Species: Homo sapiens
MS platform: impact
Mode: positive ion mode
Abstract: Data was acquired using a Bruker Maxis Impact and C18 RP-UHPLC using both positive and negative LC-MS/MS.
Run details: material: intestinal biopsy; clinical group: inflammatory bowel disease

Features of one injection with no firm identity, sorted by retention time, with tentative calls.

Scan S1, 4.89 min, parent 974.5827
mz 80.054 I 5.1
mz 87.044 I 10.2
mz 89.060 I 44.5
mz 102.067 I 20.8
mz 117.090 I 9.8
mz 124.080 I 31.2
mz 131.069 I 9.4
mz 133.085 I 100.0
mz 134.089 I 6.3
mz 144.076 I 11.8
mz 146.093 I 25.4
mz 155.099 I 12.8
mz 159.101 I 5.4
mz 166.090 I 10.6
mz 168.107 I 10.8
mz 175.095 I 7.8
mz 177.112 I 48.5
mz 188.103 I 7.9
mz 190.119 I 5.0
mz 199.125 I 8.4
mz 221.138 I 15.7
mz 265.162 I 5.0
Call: Fragments with one fitting formula: 159.101 C8H15O3+, 89.060 C4H9O2+, 87.044 C4H7O2+. Possible markers: 89.060 (polyethylene glycol unit).

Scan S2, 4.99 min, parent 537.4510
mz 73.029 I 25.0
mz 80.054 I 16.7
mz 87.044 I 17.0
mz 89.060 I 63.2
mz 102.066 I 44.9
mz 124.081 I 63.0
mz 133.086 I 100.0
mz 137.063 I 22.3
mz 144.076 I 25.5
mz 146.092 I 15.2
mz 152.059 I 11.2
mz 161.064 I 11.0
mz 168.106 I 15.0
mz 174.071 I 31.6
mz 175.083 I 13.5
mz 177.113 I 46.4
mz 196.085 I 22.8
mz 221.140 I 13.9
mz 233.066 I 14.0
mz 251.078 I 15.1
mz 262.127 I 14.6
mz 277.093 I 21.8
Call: Fragments with one fitting formula: 89.060 C4H9O2+, 87.044 C4H7O2+. Possible markers: 89.060 (polyethylene glycol unit).

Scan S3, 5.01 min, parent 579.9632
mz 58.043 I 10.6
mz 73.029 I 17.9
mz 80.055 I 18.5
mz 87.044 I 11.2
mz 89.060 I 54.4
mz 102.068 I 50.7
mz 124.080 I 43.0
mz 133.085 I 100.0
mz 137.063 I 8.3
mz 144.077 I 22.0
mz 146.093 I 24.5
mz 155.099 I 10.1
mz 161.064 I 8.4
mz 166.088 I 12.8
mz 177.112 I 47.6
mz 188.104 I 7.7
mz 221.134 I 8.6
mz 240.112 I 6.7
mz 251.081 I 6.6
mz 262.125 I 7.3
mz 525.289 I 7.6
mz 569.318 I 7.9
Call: Fragments with one fitting formula: 89.060 C4H9O2+, 87.044 C4H7O2+. Possible markers: 89.060 (polyethylene glycol unit).

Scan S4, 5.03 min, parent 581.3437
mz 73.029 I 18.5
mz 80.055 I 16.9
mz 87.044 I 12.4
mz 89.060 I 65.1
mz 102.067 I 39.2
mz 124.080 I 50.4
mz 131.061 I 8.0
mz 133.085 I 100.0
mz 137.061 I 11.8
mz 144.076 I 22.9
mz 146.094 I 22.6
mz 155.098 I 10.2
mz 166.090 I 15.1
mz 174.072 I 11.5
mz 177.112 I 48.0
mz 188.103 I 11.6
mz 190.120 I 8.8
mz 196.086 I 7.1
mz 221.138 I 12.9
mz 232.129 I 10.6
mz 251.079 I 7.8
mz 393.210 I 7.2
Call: Fragments with one fitting formula: 89.060 C4H9O2+, 87.044 C4H7O2+, 73.029 C3H5O2+. Possible markers: 89.060 (polyethylene glycol unit).

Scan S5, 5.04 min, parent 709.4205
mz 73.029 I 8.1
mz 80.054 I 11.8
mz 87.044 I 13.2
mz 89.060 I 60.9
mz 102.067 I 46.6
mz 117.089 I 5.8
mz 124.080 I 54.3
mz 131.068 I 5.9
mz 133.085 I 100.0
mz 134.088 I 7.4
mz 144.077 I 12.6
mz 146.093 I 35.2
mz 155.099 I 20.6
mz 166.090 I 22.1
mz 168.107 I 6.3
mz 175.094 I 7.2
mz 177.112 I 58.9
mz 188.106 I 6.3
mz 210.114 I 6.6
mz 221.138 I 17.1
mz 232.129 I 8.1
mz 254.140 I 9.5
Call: Fragments with one fitting formula: 89.060 C4H9O2+, 87.044 C4H7O2+, 73.029 C3H5O2+. Possible markers: 89.060 (polyethylene glycol unit).

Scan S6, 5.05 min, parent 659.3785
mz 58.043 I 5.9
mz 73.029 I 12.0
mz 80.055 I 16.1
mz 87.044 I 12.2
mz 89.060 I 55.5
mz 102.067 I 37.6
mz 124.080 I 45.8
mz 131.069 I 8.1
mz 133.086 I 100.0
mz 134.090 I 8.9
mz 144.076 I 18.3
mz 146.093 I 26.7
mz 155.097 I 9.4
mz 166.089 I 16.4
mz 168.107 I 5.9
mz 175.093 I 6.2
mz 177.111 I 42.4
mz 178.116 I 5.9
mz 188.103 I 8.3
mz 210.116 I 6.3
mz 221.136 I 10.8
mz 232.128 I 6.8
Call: Fragments with one fitting formula: 89.060 C4H9O2+, 87.044 C4H7O2+, 73.029 C3H5O2+. Possible markers: 89.060 (polyethylene glycol unit).

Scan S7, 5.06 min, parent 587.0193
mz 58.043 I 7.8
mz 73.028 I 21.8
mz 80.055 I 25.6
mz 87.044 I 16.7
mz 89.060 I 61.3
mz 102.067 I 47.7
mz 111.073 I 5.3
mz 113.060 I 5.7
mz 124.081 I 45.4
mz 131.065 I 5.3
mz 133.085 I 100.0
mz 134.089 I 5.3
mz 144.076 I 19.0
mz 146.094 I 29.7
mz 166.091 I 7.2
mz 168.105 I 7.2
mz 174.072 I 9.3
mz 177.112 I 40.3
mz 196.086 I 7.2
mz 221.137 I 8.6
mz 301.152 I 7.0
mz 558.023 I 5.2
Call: Fragments with one fitting formula: 113.060 C6H9O2+, 89.060 C4H9O2+, 87.044 C4H7O2+, 73.028 C3H5O2+. Possible markers: 89.060 (polyethylene glycol unit).

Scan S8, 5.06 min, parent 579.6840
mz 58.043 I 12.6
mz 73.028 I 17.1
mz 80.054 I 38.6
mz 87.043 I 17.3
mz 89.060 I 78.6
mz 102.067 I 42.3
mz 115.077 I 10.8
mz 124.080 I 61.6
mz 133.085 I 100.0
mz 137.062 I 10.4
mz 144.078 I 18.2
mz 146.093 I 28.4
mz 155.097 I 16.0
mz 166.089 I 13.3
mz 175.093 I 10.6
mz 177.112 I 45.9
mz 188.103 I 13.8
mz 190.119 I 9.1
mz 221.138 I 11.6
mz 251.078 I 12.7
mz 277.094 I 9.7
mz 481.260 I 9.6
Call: Fragments with one fitting formula: 89.060 C4H9O2+, 87.043 C4H7O2+, 73.028 C3H5O2+. Possible markers: 89.060 (polyethylene glycol unit).

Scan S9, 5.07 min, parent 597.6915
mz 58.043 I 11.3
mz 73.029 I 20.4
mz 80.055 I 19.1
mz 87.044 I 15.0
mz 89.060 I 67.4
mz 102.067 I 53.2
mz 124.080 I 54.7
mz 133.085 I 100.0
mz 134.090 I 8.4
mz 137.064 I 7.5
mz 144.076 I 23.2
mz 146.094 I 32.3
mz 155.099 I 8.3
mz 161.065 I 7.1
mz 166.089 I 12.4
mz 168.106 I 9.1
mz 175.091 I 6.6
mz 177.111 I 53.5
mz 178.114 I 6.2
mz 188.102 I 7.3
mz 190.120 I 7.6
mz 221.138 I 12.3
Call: Fragments with one fitting formula: 89.060 C4H9O2+, 87.044 C4H7O2+, 73.029 C3H5O2+. Possible markers: 89.060 (polyethylene glycol unit).

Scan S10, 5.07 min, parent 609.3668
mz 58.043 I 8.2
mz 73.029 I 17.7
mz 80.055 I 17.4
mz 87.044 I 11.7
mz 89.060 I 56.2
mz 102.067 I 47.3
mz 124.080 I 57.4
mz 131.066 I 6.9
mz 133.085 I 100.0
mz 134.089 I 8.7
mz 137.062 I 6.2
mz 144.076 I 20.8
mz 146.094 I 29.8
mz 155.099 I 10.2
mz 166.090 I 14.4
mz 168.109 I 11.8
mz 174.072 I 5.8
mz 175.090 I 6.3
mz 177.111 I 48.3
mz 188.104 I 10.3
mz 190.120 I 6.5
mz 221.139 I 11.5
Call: Fragments with one fitting formula: 89.060 C4H9O2+, 87.044 C4H7O2+. Possible markers: 89.060 (polyethylene glycol unit).

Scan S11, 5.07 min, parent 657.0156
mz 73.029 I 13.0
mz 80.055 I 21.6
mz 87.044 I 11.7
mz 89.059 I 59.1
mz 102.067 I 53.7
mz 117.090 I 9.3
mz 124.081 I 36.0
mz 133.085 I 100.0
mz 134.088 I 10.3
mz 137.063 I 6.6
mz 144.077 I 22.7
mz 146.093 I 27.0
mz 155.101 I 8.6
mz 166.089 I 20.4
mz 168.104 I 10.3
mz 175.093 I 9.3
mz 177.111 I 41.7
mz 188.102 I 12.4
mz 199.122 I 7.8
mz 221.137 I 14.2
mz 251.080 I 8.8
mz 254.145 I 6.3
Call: Fragments with one fitting formula: 89.059 C4H9O2+, 87.044 C4H7O2+. Possible markers: 89.059 (polyethylene glycol unit).

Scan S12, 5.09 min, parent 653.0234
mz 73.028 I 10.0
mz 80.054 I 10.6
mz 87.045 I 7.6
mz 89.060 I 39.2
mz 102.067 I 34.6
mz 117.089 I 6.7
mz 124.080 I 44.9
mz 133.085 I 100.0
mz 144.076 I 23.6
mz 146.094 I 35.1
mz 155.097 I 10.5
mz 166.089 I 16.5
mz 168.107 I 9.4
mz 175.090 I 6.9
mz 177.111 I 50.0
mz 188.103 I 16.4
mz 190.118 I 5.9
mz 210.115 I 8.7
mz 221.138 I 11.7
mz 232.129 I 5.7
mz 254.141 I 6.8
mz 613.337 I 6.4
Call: Fragments with one fitting formula: 89.060 C4H9O2+, 73.028 C3H5O2+. Possible markers: 89.060 (polyethylene glycol unit).

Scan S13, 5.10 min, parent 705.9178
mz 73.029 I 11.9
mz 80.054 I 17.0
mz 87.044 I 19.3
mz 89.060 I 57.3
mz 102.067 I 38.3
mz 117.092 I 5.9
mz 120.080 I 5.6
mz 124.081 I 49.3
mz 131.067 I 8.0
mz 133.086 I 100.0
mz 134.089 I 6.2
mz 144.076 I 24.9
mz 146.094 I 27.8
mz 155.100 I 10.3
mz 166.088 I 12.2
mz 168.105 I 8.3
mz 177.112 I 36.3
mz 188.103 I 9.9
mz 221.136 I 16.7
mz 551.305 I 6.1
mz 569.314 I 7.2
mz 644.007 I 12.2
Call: Fragments with one fitting formula: 120.080 C8H10N+, 89.060 C4H9O2+, 87.044 C4H7O2+. Possible markers: 89.060 (polyethylene glycol unit).

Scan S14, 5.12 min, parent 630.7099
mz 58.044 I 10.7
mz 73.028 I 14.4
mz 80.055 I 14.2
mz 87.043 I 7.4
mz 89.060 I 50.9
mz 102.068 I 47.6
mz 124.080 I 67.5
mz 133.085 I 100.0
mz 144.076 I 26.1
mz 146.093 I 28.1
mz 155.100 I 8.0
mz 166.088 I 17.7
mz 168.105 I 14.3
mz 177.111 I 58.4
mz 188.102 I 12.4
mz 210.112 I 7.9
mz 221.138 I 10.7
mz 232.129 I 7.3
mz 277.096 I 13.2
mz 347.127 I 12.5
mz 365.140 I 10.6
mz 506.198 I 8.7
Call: Fragments with one fitting formula: 89.060 C4H9O2+, 87.043 C4H7O2+, 73.028 C3H5O2+. Possible markers: 89.060 (polyethylene glycol unit).

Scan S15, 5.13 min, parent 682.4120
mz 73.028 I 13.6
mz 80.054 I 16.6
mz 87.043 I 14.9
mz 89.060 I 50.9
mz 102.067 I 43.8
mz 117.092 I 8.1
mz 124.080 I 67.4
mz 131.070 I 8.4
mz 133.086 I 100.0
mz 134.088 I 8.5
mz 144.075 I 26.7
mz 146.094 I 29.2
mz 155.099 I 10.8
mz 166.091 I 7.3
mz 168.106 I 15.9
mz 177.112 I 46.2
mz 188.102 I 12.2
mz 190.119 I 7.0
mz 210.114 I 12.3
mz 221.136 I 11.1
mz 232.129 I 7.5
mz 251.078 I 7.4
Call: Fragments with one fitting formula: 89.060 C4H9O2+, 87.043 C4H7O2+, 73.028 C3H5O2+. Possible markers: 89.060 (polyethylene glycol unit).

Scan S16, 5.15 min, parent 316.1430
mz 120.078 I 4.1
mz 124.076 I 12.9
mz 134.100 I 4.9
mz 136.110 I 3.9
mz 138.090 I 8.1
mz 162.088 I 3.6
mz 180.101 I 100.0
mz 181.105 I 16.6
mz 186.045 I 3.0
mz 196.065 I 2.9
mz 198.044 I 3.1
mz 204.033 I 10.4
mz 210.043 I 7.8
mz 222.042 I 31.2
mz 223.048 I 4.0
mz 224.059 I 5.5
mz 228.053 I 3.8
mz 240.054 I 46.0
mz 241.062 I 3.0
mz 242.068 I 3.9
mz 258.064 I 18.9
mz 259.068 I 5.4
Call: Likely calcium adduct ion: CaC13H26NO5+.

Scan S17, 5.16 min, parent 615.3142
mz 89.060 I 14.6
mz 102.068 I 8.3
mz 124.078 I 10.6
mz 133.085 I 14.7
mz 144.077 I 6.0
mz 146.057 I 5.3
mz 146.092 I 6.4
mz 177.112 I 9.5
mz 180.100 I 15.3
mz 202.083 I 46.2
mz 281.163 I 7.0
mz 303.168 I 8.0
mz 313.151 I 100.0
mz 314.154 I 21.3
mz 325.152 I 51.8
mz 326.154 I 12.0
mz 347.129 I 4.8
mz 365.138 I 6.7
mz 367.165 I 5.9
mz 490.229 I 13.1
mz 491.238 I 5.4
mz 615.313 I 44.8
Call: [M+Na]+ of C33H44N4O6; best candidate, uncertain: Urobilinogen, CCC1=C(C)C(Cc2[nH]c(Cc3[nH]c(CC4NC(=O)C(C)=C4CC)c(C)c3CCC(=O)O)c(CCC(=O)O)c2C)NC1=O. Class: Tetrapyrroles and derivatives.
Annotated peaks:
- 615.313 precursor
- 491.238 C28H36NaO6+
- 490.229 C26H33N3NaO5+
- 365.138 C22H21O5+
- 313.151 C16H22N2NaO3+
- 281.163 C18H21N2O+
- 202.083 C10H13NNaO2+
- 180.100 C8H12N4O+•
- 146.057 C7H9NNaO+
Structure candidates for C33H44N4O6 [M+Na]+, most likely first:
- Urobilinogen, CCC1=C(C)C(Cc2[nH]c(Cc3[nH]c(CC4NC(=O)C(C)=C4CC)c(C)c3CCC(=O)O)c(CCC(=O)O)c2C)NC1=O: 64%
- CCC1=C(C)C(Cc2[nH]c(Cc3[nH]c(CC4NC(=O)C(CC)=C4C)c(C)c3CCC(=O)O)c(CCC(=O)O)c2C)NC1=O: 9%
- other: 27%
